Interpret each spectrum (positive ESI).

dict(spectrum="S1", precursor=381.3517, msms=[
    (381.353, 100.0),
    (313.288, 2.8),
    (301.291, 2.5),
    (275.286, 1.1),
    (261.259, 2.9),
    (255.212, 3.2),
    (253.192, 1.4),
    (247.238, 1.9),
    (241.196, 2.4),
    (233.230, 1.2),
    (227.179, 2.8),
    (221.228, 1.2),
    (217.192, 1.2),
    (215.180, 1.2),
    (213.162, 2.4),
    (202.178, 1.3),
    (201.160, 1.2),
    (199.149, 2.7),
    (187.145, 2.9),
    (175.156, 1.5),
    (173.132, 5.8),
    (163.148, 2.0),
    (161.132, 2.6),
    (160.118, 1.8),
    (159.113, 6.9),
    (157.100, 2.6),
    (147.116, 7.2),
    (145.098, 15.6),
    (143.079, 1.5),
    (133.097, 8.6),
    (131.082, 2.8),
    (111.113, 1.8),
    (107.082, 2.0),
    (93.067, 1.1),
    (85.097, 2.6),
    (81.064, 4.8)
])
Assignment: Best ion formula, uncertain: C28H45+. Eluted at 5.9 min.

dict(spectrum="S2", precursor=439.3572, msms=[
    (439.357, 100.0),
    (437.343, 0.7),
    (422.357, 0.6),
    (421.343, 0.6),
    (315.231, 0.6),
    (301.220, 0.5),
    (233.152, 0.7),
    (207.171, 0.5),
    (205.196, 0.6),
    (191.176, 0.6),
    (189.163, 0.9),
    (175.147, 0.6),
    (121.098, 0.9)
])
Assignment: Best ion formula, uncertain: C30H47O2+. (p = 0.84). Eluted at 5.9 min.
Fragment ions: 439.357 = precursor; 421.343 = C30H45O+; 315.231 = C21H31O2+; 233.152 = C15H21O2+; 207.171 = C14H23O+; 205.196 = C15H25+; 189.163 = C14H21+; 175.147 = C13H19+

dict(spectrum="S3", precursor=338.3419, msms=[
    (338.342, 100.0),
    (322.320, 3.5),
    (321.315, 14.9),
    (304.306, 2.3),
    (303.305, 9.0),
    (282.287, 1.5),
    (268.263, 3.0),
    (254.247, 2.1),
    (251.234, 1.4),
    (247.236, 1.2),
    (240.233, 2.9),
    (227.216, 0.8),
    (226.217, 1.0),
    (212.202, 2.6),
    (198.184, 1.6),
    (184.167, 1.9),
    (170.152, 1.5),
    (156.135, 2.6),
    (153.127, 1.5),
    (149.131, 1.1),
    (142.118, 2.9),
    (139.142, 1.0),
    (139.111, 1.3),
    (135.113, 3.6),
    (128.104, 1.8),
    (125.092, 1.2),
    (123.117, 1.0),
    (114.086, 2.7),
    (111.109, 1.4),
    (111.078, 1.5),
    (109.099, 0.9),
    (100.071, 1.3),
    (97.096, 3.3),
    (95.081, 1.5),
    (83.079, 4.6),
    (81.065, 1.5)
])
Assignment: Likely the lipid FA 22:1 amide (C22H43NO, [M+H]+). (p = 0.88). Eluted at 6.0 min.
Fragment ions: 338.342 = precursor; 321.315 = C22H41O+; 303.305 = C22H39+; 268.263 = C17H34NO+; 254.247 = C16H32NO+; 251.234 = C17H31O+; 240.233 = C15H30NO+; 226.217 = C14H28NO+; 198.184 = C12H24NO+; 170.152 = C10H20NO+; 153.127 = C10H17O+; 149.131 = C11H17+; 139.111 = C9H15O+; 123.117 = C9H15+; 109.099 = C8H13+

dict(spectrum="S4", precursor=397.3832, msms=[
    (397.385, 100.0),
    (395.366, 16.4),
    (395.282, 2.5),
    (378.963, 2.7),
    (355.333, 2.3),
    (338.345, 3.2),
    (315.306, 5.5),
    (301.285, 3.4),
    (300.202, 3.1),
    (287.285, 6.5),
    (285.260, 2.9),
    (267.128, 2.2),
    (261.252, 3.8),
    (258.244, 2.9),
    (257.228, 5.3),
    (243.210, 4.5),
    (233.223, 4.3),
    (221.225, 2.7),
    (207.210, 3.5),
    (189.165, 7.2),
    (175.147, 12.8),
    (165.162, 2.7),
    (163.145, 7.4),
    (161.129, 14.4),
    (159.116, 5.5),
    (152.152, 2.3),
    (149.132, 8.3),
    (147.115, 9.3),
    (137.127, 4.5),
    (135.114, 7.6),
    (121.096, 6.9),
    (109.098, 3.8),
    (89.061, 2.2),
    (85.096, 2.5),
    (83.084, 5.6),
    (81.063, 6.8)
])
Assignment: Best ion formula, uncertain: C29H49+. Eluted at 6.0 min.

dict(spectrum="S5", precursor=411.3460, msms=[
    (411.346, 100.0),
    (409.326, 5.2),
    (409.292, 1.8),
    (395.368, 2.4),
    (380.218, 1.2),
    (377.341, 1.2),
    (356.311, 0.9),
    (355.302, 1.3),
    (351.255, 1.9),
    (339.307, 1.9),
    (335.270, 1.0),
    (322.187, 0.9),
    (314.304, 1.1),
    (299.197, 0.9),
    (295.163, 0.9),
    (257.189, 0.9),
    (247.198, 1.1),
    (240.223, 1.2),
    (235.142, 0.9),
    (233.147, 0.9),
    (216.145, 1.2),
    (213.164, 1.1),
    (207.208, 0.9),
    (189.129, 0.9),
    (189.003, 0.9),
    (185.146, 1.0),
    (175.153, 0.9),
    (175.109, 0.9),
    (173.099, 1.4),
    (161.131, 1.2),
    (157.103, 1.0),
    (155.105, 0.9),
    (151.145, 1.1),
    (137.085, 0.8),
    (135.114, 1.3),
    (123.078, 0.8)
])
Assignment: Best ion formula, uncertain: C23H48NaO4+. Another ion of the same compound would help confirm this. Eluted at 6.0 min.

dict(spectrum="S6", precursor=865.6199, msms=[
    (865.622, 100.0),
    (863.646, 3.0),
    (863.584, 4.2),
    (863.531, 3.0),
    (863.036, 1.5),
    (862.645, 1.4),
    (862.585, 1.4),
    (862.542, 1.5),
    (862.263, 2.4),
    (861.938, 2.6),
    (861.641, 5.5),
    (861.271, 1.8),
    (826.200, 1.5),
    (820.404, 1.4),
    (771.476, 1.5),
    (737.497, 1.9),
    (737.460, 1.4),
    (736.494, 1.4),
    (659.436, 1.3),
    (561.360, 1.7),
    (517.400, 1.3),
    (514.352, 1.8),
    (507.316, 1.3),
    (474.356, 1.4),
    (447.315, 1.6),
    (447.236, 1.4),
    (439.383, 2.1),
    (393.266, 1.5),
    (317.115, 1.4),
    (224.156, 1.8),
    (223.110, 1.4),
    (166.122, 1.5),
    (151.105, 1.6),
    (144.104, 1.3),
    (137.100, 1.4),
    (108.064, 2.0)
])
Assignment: Best ion formula, uncertain: C44H90NaO14+. Another ion of the same compound would help confirm this. Eluted at 6.0 min.

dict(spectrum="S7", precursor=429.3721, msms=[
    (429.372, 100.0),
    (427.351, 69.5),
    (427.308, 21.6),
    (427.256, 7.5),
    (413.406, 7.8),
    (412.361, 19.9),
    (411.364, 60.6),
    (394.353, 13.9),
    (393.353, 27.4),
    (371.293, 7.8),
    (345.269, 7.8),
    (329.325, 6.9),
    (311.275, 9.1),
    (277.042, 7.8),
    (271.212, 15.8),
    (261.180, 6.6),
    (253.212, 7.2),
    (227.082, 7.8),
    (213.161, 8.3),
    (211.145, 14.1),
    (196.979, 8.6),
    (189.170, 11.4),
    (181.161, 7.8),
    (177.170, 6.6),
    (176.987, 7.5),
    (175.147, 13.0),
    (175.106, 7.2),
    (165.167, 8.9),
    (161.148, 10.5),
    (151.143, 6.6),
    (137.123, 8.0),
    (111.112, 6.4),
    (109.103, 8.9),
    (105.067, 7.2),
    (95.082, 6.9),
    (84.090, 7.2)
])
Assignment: The ion is C29H49O2+. Eluted at 6.0 min.

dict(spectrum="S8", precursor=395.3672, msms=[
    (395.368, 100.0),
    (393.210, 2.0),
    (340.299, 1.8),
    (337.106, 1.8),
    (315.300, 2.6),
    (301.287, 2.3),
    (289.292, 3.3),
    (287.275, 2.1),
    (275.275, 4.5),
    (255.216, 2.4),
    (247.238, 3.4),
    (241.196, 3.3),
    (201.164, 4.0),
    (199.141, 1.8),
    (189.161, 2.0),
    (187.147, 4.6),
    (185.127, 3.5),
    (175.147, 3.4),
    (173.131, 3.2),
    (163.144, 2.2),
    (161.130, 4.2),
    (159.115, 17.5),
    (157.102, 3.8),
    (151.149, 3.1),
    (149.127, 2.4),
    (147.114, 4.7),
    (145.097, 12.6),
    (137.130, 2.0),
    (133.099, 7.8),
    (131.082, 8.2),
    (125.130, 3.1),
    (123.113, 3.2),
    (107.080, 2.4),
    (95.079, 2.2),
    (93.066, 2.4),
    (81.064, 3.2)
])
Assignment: Best ion formula, uncertain: C29H47+. Eluted at 6.0 min.

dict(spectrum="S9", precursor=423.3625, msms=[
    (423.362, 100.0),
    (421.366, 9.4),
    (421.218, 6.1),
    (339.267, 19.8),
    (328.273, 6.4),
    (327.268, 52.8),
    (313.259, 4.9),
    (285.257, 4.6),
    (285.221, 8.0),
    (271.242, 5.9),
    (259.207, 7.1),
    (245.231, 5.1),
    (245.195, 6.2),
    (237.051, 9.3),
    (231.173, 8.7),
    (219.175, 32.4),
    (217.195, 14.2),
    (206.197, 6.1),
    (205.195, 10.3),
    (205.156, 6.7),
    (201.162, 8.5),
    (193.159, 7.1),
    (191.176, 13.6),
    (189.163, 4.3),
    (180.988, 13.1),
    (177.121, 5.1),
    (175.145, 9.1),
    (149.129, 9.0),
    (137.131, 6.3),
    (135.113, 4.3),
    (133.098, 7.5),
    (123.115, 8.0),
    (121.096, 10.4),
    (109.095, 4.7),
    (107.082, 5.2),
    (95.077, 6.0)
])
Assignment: Ion C30H47O+, likely [M+H]+ of C30H46O; structure open. (p = 0.82). Eluted at 6.0 min.
Fragment ions: 423.362 = precursor; 339.267 = C24H35O+; 327.268 = C23H35O+; 285.257 = C21H33+; 285.221 = C20H29O+; 271.242 = C20H31+; 231.173 = C16H23O+; 219.175 = C15H23O+; 217.195 = C16H25+; 205.195 = C15H25+; 205.156 = C14H21O+; 201.162 = C15H21+; 193.159 = C13H21O+; 189.163 = C14H21+; 137.131 = C10H17+; 123.115 = C9H15+

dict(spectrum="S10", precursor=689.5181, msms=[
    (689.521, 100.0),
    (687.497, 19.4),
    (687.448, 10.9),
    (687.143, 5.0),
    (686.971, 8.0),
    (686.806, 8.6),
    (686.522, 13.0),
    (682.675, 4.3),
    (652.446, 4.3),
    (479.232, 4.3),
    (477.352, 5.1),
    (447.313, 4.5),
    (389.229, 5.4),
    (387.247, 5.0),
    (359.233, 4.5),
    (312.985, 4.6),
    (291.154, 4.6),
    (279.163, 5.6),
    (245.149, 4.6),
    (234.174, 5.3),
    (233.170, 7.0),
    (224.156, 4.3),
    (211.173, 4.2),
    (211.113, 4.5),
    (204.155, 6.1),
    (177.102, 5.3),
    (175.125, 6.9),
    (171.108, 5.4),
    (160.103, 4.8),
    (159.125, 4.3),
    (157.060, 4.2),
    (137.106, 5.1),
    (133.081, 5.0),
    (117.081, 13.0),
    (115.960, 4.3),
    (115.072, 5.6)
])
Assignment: Best ion formula, uncertain: C36H74NaO10+. Another ion of the same compound would help confirm this. Eluted at 6.0 min.

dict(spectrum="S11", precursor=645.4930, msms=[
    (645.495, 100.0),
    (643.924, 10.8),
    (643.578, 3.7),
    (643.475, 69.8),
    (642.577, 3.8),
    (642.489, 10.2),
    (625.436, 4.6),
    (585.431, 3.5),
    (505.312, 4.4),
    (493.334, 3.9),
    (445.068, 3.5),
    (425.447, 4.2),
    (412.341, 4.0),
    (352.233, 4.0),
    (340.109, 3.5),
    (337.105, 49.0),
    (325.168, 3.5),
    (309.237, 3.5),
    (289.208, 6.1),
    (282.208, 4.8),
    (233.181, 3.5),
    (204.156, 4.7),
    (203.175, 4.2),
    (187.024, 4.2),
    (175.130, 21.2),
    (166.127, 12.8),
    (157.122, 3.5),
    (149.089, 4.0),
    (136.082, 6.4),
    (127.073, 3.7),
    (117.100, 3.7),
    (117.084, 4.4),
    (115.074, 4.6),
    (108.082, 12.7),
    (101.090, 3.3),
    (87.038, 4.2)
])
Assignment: Best ion formula, uncertain: C34H70NaO9+. Another ion of the same compound would help confirm this. Eluted at 6.1 min.

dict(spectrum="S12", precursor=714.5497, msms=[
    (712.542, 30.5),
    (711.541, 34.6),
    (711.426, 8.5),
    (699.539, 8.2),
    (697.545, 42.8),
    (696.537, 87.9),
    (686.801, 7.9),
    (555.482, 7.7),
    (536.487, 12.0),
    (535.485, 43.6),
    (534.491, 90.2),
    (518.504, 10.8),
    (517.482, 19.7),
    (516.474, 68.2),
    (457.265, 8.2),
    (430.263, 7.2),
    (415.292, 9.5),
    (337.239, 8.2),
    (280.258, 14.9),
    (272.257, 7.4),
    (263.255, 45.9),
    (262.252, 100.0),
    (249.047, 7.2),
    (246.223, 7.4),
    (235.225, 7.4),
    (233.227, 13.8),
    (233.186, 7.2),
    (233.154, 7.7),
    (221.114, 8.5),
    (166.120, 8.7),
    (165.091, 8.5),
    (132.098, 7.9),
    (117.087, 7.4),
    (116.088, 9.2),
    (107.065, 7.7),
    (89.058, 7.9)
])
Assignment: Tentatively the lipid HexCer 34:2;O3 (C40H75NO9, [M+H]+). (p = 0.57). Eluted at 6.1 min.
Fragment ions: 696.537 = C40H74NO8+; 535.485 = C38H63O+; 534.491 = C34H64NO3+; 517.482 = C31H65O5+; 516.474 = C34H62NO2+; 272.257 = C16H34NO2+; 262.252 = C18H32N+; 246.223 = C17H28N+; 233.227 = C17H29+; 233.154 = C15H21O2+; 221.114 = C13H17O3+; 165.091 = C10H13O2+

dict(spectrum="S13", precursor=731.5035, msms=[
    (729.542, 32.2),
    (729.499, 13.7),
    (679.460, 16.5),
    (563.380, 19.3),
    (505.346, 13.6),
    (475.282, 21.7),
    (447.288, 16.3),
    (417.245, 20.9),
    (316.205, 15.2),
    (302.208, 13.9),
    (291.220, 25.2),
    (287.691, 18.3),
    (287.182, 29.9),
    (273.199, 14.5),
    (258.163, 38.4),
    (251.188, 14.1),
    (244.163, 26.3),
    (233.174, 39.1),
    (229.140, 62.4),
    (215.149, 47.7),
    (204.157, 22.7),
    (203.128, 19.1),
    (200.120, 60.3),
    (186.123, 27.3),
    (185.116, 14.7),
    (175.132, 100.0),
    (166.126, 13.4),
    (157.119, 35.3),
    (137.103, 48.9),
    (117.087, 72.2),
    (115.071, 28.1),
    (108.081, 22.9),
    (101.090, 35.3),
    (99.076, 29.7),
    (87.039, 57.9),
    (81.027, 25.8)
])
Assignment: Best ion formula, uncertain: C41H73NaO7P+. Another ion of the same compound would help confirm this. Eluted at 6.1 min.

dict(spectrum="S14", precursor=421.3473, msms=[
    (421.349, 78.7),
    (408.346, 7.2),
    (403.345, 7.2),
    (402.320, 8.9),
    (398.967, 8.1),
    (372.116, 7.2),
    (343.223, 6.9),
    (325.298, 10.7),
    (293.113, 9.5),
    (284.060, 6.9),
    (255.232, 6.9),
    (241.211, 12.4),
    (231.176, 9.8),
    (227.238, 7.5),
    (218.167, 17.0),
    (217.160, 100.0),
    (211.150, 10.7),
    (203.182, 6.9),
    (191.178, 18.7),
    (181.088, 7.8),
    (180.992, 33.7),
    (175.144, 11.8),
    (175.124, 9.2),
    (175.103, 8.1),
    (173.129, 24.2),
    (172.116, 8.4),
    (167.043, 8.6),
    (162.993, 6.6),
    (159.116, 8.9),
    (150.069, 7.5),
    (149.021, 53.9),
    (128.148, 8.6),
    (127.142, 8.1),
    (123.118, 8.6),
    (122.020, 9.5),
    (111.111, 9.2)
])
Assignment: Best ion formula, uncertain: C30H45O+. A better scan would help confirm this. Eluted at 6.2 min.

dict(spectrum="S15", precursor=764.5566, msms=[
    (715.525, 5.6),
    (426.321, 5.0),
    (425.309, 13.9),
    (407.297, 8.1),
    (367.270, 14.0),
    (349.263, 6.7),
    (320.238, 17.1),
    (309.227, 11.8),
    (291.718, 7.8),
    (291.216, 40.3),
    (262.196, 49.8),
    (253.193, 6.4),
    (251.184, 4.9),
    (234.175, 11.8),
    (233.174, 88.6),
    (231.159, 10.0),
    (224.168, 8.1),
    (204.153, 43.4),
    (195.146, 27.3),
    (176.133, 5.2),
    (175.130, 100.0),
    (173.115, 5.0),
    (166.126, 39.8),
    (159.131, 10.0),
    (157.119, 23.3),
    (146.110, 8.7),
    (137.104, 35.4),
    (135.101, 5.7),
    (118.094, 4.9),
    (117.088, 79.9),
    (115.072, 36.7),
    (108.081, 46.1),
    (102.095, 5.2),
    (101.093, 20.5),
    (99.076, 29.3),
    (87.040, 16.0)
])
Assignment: Best ion formula, uncertain: C42H79NNaO9+. Another ion of the same compound would help confirm this. Eluted at 6.2 min.

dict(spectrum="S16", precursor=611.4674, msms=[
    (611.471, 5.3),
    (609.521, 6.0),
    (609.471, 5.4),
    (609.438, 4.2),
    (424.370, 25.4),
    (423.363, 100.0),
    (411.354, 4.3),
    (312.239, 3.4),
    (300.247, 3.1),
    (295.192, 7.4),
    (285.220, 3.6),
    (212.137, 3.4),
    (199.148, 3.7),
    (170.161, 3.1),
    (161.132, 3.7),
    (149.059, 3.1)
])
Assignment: Ion C39H63O5+, likely [M+H]+ of C39H62O5; structure open. Class: Prenol lipids. A better scan would help confirm this. (p = 0.81). Eluted at 6.2 min.
Fragment ions: 611.471 = precursor; 423.363 = C30H47O+; 295.192 = C17H27O4+

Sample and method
Source: Homo sapiens
Instrument: maXis
Sample metadata: material: skin; clinical group: healthy
Data set: DrugMetabolism
